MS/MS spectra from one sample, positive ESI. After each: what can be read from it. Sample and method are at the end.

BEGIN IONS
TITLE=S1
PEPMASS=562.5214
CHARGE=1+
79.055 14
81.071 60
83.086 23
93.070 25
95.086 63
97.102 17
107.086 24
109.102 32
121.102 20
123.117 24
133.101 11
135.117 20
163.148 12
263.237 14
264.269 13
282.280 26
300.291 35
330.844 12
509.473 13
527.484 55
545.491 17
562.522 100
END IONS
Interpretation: Mass differences fit H2O + NH3 to 527.484. Ranked ion formulas (unconfirmed): C36H68NO3+, score 0.73. Under C36H68NO3+: assigned ions: 527.484 C36H63O2+, 509.473 C36H61O+, 300.291 C18H38NO2+, 282.280 C18H36NO+, 264.269 C18H34N+, 263.237 C18H31O+, 163.148 C12H19+, 135.117 C10H15+, 133.101 C10H13+, 123.117 C9H15+, 121.102 C9H13+, 109.102 C8H13+, 107.086 C8H11+, 97.102 C7H13+, 95.086 C7H11+, 93.070 C7H9+, 83.086 C6H11+, 81.071 C6H9+, 79.055 C6H7+. tR 12.7 min.

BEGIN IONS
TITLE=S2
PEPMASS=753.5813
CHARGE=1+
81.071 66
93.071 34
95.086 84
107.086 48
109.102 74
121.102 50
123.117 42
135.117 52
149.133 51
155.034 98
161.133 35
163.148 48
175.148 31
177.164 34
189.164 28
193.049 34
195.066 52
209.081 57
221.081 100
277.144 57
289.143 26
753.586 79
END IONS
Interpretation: Ranked ion formulas (unconfirmed): C51H77O4+, score 0.55. The first would be C51H76O4 as [M+H]+. Under C51H77O4+: peaks explained: 289.143 C17H21O4+, 277.144 C16H21O4+, 221.081 C12H13O4+, 209.081 C11H13O4+, 195.066 C10H11O4+, 193.049 C10H9O4+, 189.164 C14H21+, 177.164 C13H21+, 175.148 C13H19+, 163.148 C12H19+, 161.133 C12H17+, 155.034 C7H7O4+, 149.133 C11H17+, 135.117 C10H15+, 123.117 C9H15+, 121.102 C9H13+, 109.102 C8H13+, 107.086 C8H11+, 95.086 C7H11+, 93.071 C7H9+, 81.071 C6H9+. tR 12.9 min.

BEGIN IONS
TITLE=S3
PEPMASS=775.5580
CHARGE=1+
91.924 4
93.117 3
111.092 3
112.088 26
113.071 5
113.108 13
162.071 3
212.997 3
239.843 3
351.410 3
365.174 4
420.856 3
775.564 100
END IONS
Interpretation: Small ions: 113.108 C6H13N2+, 113.071 C5H9N2O+, 111.092 C6H11N2+. tR 13.1 min.

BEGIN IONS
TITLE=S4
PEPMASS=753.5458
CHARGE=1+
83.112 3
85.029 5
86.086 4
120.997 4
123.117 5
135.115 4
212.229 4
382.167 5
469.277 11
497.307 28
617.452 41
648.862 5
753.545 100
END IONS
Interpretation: Small ions: 123.117 C9H15+, 85.029 C4H5O2+. tR 13.5 min.

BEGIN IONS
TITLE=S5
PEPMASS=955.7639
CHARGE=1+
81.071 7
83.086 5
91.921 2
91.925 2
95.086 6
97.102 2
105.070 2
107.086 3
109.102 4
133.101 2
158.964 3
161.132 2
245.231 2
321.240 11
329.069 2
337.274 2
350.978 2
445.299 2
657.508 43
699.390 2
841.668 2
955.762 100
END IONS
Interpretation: Best ion formula, uncertain: C57H104NaO9+. tR 13.8 min.
Annotated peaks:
- 81.071 = C6H9+
- 83.086 = C6H11+
- 95.086 = C7H11+
- 97.102 = C7H13+
- 105.070 = C8H9+
- 107.086 = C8H11+
- 109.102 = C8H13+
- 133.101 = C10H13+
- 161.132 = C12H17+
- 321.240 = C18H34NaO3+
- 337.274 = C21H37O3+
- 955.762 = precursor

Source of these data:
Sample origin: Mus musculus
MS platform: Q Exactive
Time: day 75
Health: healthy
Method: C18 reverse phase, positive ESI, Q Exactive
Extract: methanol-water (4:1)
Material: feces
Treatment: iron-deficient diet
Project: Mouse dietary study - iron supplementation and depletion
Keywords: Dietary study, iron, metals
Repository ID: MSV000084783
